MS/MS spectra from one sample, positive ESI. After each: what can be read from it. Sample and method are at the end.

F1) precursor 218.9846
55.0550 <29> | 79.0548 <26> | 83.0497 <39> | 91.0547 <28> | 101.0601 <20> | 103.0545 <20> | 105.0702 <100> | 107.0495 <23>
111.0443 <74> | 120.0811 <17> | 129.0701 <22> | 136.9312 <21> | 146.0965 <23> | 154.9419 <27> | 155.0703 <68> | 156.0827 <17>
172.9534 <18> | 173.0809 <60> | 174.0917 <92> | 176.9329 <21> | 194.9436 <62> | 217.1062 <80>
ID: Reads as inorganic or metal-containing ion. A better scan would help confirm this. Confidence 0.78. Retention 136 s.

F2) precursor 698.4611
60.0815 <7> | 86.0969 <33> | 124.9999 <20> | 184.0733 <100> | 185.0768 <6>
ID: By mass alone: 86.0969 C5H12N+, 60.0815 C3H10N+. Tentative formulas, best first: C34H69NO11P+, score 0.23. Retention 179 s.

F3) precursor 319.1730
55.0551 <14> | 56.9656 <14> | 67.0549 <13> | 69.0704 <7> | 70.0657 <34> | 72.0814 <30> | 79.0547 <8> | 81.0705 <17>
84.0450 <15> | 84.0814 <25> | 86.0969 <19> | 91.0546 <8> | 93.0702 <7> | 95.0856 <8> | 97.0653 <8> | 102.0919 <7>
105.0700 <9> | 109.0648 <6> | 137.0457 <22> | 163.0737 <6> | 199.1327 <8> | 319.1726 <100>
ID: By mass alone: 86.0969 C5H12N+, 84.0814 C5H10N+, 84.0450 C4H6NO+, 81.0705 C6H9+, 72.0814 C4H10N+, 70.0657 C4H8N+, 67.0549 C5H7+, 55.0551 C4H7+. Retention 132 s.

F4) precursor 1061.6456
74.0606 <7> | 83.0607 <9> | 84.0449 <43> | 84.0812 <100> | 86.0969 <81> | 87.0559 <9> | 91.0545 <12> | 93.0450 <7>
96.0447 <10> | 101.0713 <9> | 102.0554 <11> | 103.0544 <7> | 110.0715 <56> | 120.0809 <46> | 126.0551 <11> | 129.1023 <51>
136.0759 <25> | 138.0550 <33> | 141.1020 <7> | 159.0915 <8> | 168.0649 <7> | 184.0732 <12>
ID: By mass alone: 120.0809 C8H10N+, 110.0715 C5H8N3+, 102.0554 C4H8NO2+, 96.0447 C5H6NO+, 91.0545 C7H7+, 86.0969 C5H12N+, 84.0812 C5H10N+, 84.0449 C4H6NO+. Retention 357 s.

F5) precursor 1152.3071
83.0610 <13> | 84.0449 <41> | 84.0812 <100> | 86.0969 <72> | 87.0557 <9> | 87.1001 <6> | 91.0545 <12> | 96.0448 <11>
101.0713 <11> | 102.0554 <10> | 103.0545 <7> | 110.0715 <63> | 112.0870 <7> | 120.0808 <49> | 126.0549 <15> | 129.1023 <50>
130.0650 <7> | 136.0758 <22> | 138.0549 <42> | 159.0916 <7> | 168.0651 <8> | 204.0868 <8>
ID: By mass alone: 120.0808 C8H10N+, 110.0715 C5H8N3+, 96.0448 C5H6NO+, 91.0545 C7H7+, 86.0969 C5H12N+, 84.0812 C5H10N+, 84.0449 C4H6NO+, 83.0610 C4H7N2+. Retention 359 s.

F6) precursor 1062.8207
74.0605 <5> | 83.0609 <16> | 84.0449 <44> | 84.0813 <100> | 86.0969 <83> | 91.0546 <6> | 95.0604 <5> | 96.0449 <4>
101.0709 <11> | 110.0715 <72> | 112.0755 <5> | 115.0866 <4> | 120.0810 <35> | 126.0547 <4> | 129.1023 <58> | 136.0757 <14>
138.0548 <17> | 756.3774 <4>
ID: By mass alone: 120.0810 C8H10N+, 110.0715 C5H8N3+, 101.0709 C4H9N2O+, 91.0546 C7H7+, 86.0969 C5H12N+, 84.0813 C5H10N+, 84.0449 C4H6NO+, 83.0609 C4H7N2+. Retention 368 s.

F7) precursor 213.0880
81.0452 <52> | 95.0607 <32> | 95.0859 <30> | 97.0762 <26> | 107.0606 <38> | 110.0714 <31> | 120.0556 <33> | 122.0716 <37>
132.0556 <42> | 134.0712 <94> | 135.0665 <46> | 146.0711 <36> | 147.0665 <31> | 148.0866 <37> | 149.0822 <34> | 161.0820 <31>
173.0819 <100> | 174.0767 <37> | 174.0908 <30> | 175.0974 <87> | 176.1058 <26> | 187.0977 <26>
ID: Mass differences fit C5H8O4 to 81.0452. By mass alone: 148.0866 C8H10N3+, 146.0711 C8H8N3+, 134.0712 C7H8N3+, 132.0556 C7H6N3+, 122.0716 C6H8N3+, 107.0606 C6H7N2+, 95.0607 C5H7N2+, 81.0452 C4H5N2+. Retention 324 s.

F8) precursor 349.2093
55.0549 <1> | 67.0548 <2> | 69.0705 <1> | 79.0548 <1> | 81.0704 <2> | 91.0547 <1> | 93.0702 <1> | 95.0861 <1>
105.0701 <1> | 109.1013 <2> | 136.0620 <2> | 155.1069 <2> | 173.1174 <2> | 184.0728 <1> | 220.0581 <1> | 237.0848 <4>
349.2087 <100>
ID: Ion formula probably C17H30N2NaO4+. Another ion of the same compound would help confirm this. Confidence 0.87. Retention 158 s.

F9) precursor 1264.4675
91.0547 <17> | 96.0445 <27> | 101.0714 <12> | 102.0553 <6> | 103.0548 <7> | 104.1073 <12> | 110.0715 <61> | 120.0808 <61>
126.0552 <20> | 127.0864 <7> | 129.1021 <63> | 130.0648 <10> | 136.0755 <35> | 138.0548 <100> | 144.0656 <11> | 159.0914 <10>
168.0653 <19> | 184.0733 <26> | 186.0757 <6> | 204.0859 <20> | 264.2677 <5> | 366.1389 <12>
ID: By mass alone: 144.0656 C6H10NO3+, 126.0552 C6H8NO2+, 120.0808 C8H10N+, 110.0715 C5H8N3+, 104.1073 C5H14NO+, 101.0714 C4H9N2O+, 96.0445 C5H6NO+, 91.0547 C7H7+. Retention 353 s.

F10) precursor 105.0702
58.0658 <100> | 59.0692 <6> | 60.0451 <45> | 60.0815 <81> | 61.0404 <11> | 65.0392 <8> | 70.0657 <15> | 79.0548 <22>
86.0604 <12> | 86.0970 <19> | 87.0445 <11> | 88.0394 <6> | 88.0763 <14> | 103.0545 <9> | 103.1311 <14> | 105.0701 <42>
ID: By mass alone: 103.0545 C8H7+, 79.0548 C6H7+, 65.0392 C5H5+. Retention 345 s.

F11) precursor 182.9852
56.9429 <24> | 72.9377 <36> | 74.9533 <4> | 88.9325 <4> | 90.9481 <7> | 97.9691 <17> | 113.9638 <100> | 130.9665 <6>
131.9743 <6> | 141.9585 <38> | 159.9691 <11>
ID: Reads as inorganic or metal-containing ion. Confidence 0.80. Retention 450 s.

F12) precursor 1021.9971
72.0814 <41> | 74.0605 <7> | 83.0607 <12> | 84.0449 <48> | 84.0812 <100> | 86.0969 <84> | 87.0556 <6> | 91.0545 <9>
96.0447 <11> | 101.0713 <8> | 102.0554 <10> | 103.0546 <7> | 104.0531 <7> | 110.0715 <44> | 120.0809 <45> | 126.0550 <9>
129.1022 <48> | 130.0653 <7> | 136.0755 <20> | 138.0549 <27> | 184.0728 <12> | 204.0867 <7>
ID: By mass alone: 120.0809 C8H10N+, 110.0715 C5H8N3+, 96.0447 C5H6NO+, 86.0969 C5H12N+, 84.0812 C5H10N+, 84.0449 C4H6NO+, 83.0607 C4H7N2+, 72.0814 C4H10N+. Retention 357 s.

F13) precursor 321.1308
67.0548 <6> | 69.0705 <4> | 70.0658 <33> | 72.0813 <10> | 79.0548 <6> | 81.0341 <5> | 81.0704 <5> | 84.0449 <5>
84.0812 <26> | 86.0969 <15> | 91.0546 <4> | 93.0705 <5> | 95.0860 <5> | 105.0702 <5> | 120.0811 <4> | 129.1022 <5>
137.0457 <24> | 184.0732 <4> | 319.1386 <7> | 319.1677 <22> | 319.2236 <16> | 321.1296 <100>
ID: By mass alone: 105.0702 C8H9+, 95.0860 C7H11+, 86.0969 C5H12N+, 84.0812 C5H10N+, 79.0548 C6H7+, 72.0813 C4H10N+, 70.0658 C4H8N+, 67.0548 C5H7+. Retention 129 s.

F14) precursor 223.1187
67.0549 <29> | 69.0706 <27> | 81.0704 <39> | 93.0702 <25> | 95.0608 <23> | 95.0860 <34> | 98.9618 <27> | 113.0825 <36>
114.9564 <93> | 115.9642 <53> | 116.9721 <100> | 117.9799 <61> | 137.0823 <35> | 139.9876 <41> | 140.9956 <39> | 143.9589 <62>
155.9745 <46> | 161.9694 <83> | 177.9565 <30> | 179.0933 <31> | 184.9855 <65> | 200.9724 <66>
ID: By mass alone: 113.0825 C4H9N4+, 95.0608 C5H7N2+, 69.0706 C5H9+. Retention 291 s.

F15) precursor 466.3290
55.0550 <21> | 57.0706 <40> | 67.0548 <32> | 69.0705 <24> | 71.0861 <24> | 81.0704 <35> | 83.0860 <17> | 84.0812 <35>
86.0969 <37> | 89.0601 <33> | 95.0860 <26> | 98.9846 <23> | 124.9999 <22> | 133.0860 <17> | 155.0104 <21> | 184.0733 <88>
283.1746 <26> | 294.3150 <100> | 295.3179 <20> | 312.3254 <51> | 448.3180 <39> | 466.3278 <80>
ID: Likely formula C23H48NO6P ([M+H]+, ion C23H49NO6P+). Confidence 0.91. Retention 181 s.

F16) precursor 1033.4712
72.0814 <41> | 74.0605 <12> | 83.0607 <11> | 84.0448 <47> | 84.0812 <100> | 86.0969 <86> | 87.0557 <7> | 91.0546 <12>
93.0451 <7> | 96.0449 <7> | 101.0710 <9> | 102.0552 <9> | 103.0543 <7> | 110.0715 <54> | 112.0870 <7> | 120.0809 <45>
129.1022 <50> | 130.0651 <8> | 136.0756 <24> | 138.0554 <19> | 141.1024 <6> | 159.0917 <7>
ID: By mass alone: 138.0554 C7H8NO2+, 120.0809 C8H10N+, 110.0715 C5H8N3+, 86.0969 C5H12N+, 84.0812 C5H10N+, 84.0448 C4H6NO+, 74.0605 C3H8NO+, 72.0814 C4H10N+. Retention 362 s.

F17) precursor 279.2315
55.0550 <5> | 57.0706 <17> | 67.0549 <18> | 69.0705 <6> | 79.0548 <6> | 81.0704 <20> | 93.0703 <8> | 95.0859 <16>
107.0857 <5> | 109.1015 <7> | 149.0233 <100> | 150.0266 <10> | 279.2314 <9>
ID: Composition C18H31O2+; not identified further. Much of the strong signal is not assigned to this ion. Retention 179 s.

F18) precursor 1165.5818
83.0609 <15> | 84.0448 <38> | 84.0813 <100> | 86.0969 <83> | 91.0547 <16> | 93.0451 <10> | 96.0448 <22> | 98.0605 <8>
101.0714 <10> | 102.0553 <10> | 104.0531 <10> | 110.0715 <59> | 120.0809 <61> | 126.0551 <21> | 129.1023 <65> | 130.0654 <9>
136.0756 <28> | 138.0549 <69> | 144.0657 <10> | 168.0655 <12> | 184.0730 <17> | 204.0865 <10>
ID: By mass alone: 120.0809 C8H10N+, 110.0715 C5H8N3+, 96.0448 C5H6NO+, 91.0547 C7H7+, 86.0969 C5H12N+, 84.0813 C5H10N+, 84.0448 C4H6NO+, 83.0609 C4H7N2+. Retention 355 s.

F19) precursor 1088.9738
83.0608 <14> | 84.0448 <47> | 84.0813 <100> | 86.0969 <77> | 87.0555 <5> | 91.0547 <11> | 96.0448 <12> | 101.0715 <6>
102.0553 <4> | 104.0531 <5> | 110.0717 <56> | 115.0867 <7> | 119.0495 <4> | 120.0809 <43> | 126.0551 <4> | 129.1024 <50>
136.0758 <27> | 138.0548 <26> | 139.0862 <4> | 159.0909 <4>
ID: By mass alone: 120.0809 C8H10N+, 115.0867 C5H11N2O+, 96.0448 C5H6NO+, 91.0547 C7H7+, 86.0969 C5H12N+, 84.0813 C5H10N+, 84.0448 C4H6NO+, 83.0608 C4H7N2+. Retention 367 s.

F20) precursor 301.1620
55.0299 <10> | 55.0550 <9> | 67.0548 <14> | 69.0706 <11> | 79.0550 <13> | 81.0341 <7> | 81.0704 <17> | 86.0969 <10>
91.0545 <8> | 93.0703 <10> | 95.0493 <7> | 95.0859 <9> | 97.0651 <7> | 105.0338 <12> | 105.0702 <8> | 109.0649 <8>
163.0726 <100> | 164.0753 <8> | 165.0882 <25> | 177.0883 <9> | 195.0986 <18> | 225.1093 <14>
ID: Likely formula C11H20N6O4 ([M+H]+, ion C11H21N6O4+). A better scan would help confirm this. Confidence 0.87. Retention 140 s.
Chance of each structure: COCNc1nc(N(CO)COC)nc(N(CO)COC)n1 as [M+H-H2O]+, p=0.15 | COCNc1nc(NC(C)=O)nc(N(COC)COC)n1 as [M+H]+, p=0.06 | COCN(CO)c1nc(NCO)nc(N(COC)COC)n1 as [M+H-H2O]+, p=0.05 | COCNc1nc(N(C)COC)nc(N(C=O)COC)n1 as [M+H]+, p=0.03 | none of these, p=0.71

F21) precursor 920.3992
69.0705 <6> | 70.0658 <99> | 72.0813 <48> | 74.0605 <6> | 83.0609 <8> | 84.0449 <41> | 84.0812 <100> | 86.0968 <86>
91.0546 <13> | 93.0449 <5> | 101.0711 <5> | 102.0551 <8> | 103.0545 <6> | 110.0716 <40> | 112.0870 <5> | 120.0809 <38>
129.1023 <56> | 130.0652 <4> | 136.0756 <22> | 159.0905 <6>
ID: By mass alone: 120.0809 C8H10N+, 110.0716 C5H8N3+, 91.0546 C7H7+, 86.0968 C5H12N+, 84.0812 C5H10N+, 84.0449 C4H6NO+, 72.0813 C4H10N+, 70.0658 C4H8N+. Retention 368 s.

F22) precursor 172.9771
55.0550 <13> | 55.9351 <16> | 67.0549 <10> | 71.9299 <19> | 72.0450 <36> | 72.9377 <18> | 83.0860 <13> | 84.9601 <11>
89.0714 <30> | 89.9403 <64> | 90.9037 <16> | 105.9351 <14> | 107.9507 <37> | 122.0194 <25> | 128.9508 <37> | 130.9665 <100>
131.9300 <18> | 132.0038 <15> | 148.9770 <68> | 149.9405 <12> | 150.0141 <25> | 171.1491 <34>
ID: Reads as inorganic or metal-containing ion. Confidence 0.80. Retention 92 s.

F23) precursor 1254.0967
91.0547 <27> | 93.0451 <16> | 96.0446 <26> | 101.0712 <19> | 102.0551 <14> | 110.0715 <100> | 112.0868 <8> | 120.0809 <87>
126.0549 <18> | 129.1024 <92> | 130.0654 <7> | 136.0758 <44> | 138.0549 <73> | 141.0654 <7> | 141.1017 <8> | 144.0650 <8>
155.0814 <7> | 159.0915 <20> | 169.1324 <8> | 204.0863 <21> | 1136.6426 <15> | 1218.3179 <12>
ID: By mass alone: 159.0915 C10H11N2+, 120.0809 C8H10N+, 110.0715 C5H8N3+, 102.0551 C4H8NO2+, 101.0712 C4H9N2O+, 96.0446 C5H6NO+, 93.0451 C5H5N2+, 91.0547 C7H7+. Retention 360 s.

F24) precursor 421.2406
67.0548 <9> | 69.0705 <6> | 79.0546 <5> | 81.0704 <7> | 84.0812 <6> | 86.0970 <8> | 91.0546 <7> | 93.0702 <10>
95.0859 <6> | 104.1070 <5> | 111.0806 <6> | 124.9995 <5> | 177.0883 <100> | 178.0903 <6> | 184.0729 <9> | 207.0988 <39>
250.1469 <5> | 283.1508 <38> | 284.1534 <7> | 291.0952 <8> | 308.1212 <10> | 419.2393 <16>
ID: Tentatively COCOCN(COC)c1nc(N(COC)COC)nc(N(COC)COC)n1 (C16H32N6O7, [M+H]+). Confidence 0.51. Retention 154 s.
Chance of each structure for C16H32N6O7 [M+H]+: COCOCN(COC)c1nc(N(COC)COC)nc(N(COC)COC)n1, p=0.51 | none of these, p=0.49

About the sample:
Species: Mus musculus
MS platform: Q Exactive
Extract: methanol-water (1:1)
Material: heart slices
Method: C8 column, positive mode, Q Exactive
Latitude and longitude as deposited: 35.19 N, 97.44 W
Study: Carnitine Heart Slices Positive Mode 452019
